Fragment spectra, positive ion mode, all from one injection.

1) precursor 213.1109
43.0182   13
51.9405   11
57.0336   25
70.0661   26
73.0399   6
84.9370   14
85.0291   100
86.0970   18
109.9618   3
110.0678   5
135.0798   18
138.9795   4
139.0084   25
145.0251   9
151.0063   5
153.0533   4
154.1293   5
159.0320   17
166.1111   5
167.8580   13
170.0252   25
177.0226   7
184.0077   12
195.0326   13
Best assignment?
Low-mass fragments fit 85.0291 C4H5O2+, 70.0661 C4H8N+, 57.0336 C3H5O+, 43.0182 C2H3O+. Commonly read as 70.0661 (proline immonium), though other structures fit. Formula: undetermined. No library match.

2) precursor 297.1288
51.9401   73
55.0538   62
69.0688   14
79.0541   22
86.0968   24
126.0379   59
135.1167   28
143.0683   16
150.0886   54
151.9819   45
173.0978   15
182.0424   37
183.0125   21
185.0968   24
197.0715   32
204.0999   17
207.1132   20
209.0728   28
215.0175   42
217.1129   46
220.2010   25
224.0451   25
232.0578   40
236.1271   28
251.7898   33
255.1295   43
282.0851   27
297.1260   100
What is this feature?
Low-mass fragments fit 135.1167 C10H15+, 86.0968 C5H12N+, 79.0541 C6H7+, 69.0688 C5H9+, 55.0538 C4H7+. Commonly read as 86.0968 (leucine or isoleucine immonium), though other structures fit. Formula: undetermined. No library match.

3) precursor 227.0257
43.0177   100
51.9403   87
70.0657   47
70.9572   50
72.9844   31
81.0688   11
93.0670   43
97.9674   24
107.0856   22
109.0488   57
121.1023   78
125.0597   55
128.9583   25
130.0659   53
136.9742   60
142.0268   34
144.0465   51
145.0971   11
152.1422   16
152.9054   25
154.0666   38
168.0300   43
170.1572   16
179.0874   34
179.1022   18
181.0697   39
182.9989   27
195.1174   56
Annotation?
Low-mass fragments fit 43.0177 C2H3O+. Formula: undetermined. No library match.

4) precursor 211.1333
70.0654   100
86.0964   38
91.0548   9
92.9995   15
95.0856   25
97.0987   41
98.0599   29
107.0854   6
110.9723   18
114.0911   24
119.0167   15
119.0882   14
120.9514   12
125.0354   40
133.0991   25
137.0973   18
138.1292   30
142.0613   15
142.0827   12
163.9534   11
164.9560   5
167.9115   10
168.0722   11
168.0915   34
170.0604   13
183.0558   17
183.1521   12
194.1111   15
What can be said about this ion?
Low-mass fragments fit 107.0854 C8H11+, 95.0856 C7H11+, 91.0548 C7H7+, 86.0964 C5H12N+. Commonly read as 86.0964 (leucine or isoleucine immonium), though other structures fit. Formula: undetermined. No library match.

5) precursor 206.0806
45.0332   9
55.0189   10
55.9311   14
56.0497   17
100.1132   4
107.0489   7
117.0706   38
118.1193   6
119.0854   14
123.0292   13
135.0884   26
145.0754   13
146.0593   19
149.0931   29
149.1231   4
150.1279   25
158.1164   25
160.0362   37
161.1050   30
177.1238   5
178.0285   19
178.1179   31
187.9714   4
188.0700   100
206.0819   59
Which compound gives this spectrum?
Ion C11H12NO3+, likely [M+H]+ of C11H11NO3; structure open.

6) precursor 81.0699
41.0265   10
41.0397   24 [C3H5+]
53.0389   100 [C4H5+]
54.0425   4
62.9629   18
77.0370   19
78.0322   15
79.0556   16
Identity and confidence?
Best ion formula, uncertain: C6H9+. Possibly formed in the source. Confidence 0.78.

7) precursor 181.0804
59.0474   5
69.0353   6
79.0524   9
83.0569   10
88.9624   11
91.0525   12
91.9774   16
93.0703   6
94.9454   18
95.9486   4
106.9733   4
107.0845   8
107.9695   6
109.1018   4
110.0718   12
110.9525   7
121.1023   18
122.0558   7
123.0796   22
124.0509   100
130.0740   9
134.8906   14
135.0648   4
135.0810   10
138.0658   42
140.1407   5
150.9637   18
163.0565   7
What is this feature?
Low-mass fragments fit 93.0703 C7H9+. Formula: undetermined. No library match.

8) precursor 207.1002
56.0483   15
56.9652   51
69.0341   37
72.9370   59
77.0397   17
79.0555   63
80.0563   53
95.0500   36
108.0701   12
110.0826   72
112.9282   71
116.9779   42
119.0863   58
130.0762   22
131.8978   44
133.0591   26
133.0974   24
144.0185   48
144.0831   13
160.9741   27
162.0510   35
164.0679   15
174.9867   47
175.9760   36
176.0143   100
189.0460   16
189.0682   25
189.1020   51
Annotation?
Best ion formula, uncertain: C12H15O3+. The call may need more than this one scan. Some main peaks are unassigned, so the spectrum may be mixed.

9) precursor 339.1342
43.0175   15 [C2H3O+]
49.9455   20
55.0553   15 [C4H7+]
69.0714   11
84.0797   13 [C5H10N+]
88.0415   11
107.0464   14
119.0483   16 [C8H7O+]
135.0679   15
137.0848   15
138.0542   10 [C7H8NO2+]
143.0707   10 [C7H11O3+]
148.0745   100 [C9H10NO+]
165.0554   33 [C9H9O3+]
169.0945   13
173.0125   17
180.0067   13
188.0686   18
193.9619   11
194.0858   24
195.0596   14
219.1346   24
236.1068   91 [C16H14NO+]
252.0085   12
257.0338   16
261.0071   13
288.0451   10
293.1265   41 [C18H17N2O2+]
Annotation?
Ion C19H19N2O4+, likely [M+H]+ of C19H18N2O4; structure open. Confidence 0.80.

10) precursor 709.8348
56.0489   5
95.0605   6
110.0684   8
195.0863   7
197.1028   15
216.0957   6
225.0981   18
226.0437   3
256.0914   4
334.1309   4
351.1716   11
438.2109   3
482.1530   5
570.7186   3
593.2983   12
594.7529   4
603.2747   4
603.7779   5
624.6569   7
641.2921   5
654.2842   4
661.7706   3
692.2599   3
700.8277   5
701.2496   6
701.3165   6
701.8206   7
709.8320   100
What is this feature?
Low-mass fragments fit 95.0605 C5H7N2+, 56.0489 C3H6N+. Formula: undetermined. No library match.

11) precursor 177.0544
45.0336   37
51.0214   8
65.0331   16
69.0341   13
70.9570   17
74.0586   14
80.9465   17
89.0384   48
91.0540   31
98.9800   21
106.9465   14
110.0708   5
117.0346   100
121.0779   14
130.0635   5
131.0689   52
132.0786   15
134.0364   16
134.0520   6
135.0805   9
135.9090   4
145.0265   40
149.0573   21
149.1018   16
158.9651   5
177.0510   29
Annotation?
Ion C10H9O3+, likely [M+H]+ of C10H8O3; structure open.

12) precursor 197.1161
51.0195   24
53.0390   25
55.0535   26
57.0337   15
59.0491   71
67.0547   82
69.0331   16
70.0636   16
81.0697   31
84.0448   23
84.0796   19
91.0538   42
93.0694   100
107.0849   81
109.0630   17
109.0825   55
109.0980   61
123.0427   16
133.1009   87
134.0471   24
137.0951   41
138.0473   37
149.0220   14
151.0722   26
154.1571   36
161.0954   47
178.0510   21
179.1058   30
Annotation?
Neutral losses: H2O to 179.1058, 2 H2O to 161.0954, C2H4O2 to 137.0951, CH2O2 + H2O to 133.1009. Low-mass fragments fit 133.1009 C10H13+, 107.0849 C8H11+, 93.0694 C7H9+, 91.0538 C7H7+, 81.0697 C6H9+, 67.0547 C5H7+, 59.0491 C3H7O+, 57.0337 C3H5O+, 55.0535 C4H7+, 53.0390 C4H5+. Commonly read as 91.0538 (benzyl or tropylium), though other structures fit. Formula: undetermined. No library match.

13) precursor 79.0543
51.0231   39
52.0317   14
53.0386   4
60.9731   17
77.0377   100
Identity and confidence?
Best ion formula, uncertain: C6H7+.

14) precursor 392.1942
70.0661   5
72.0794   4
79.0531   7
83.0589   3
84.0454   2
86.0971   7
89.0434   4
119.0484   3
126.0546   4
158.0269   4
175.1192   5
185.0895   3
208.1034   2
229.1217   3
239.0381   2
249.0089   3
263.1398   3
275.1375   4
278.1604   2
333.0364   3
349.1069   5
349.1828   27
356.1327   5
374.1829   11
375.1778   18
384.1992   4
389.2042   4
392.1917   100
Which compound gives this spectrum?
Neutral losses: H2O to 374.1829. Low-mass fragments fit 86.0971 C5H12N+, 84.0454 C4H6NO+, 72.0794 C4H10N+, 70.0661 C4H8N+. Commonly read as 86.0971 (leucine or isoleucine immonium), 70.0661 (proline immonium), though other structures fit. Formula: undetermined. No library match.

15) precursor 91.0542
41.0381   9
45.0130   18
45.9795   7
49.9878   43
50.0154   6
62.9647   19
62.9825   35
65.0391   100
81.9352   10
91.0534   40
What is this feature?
Best ion formula, uncertain: C7H7+. The call may need more than this one scan.

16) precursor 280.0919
60.0803   8 [C3H10N+]
72.0801   8 [C4H10N+]
84.9580   14
86.0973   19 [C5H12N+]
104.1082   49
122.0684   9
133.0496   4
137.0062   12
137.1053   4
153.0222   10
153.9719   4
156.0768   14 [C4H15NO3P+]
160.9526   8
161.9946   5
180.0213   5
181.1273   7
184.0731   9 [C5H15NO4P+]
208.8461   5
208.9086   9
216.1404   5
218.8688   6
219.1533   6
221.0173   100 [C5H11NaO6P+]
227.0044   4
234.0343   8
248.8203   4
262.1796   8
280.0918   5 [precursor]
Annotation?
[M+Na]+ of C8H20NO6P; best candidate, uncertain: Glycero-3-phosphocholine, C[N+](C)(C)CCOP(=O)([O-])OCC(O)CO. Confidence 0.62.
Structure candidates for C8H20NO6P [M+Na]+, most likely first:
Glycero-3-phosphocholine, C[N+](C)(C)CCOP(=O)([O-])OCC(O)CO, p=0.62
beta-glycerylphosphocholine, C[N+](C)(C)CCOP(=O)([O-])OC(CO)CO, p=0.14
none of these, p=0.24

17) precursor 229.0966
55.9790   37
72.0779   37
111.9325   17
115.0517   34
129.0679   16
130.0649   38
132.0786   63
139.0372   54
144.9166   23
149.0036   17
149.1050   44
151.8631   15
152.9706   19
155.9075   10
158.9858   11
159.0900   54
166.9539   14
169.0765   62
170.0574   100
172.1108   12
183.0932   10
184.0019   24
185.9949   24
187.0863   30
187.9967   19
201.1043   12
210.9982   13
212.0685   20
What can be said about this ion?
Ion C13H13N2O2+, likely [M+H]+ of C13H12N2O2; structure open. Some main peaks are unassigned, so the spectrum may be mixed.

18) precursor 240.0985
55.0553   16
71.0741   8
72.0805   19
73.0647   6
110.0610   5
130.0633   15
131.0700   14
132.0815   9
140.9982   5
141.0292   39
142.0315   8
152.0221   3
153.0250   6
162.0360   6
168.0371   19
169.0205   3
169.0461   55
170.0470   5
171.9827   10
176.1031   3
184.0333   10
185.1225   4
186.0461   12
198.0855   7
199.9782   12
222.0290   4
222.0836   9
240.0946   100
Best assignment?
Low-mass fragments fit 132.0815 C9H10N+, 110.0610 C6H8NO+, 72.0805 C4H10N+, 55.0553 C4H7+. Formula: undetermined. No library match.

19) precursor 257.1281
58.0654   5 [C3H8N+]
73.0287   9 [C3H5O2+]
84.0796   8 [C5H10N+]
85.1002   7
89.0783   5
92.0479   6
93.0578   37
99.0764   4
104.1066   57
109.0274   9 [C6H5O2+]
109.0735   4
109.1012   6 [C8H13+]
120.0691   24
121.0769   16 [C7H9N2+]
124.9980   9
125.0492   4
128.9653   6
147.0765   5
151.0742   11 [C9H11O2+]
163.8860   5
166.0734   17
167.0281   7
196.0939   6
197.0802   4
197.1190   6
211.1224   20 [C14H15N2+]
239.0652   4
257.1258   100 [precursor]
What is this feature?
The ion is C15H17N2O2+. Confidence 0.94.

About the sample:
Organism: Homo sapiens
Mass spectrometer: 6545 Q-TOF LC/MS
Dataset: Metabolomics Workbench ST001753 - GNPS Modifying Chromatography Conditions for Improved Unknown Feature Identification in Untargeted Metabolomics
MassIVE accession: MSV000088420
